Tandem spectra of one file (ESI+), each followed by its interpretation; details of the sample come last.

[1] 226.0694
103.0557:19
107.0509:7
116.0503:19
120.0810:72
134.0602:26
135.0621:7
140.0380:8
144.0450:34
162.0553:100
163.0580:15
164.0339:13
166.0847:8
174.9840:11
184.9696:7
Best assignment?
Small ions: 120.0810 C8H10N+, 116.0503 C8H6N+. No confident formula. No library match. It comes off at 1.2 min.

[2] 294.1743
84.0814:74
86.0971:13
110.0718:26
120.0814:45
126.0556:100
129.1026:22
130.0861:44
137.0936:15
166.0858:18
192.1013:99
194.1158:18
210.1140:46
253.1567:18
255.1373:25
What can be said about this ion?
Small ions: 120.0814 C8H10N+, 86.0971 C5H12N+, 84.0814 C5H10N+. No confident formula. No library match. It comes off at 3.0 min.

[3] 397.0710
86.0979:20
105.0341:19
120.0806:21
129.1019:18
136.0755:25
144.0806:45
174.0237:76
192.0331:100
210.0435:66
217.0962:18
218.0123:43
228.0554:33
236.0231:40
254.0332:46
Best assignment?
Small ions: 144.0806 C10H10N+, 120.0806 C8H10N+. No confident formula. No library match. It comes off at 3.2 min.

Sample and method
Organism or sample type: Mus musculus
MS platform: maXis
Preparation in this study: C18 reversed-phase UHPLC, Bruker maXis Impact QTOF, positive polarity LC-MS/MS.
Sample: method: C18 reversed-phase UHPLC, positive mode, maXis Impact
Study: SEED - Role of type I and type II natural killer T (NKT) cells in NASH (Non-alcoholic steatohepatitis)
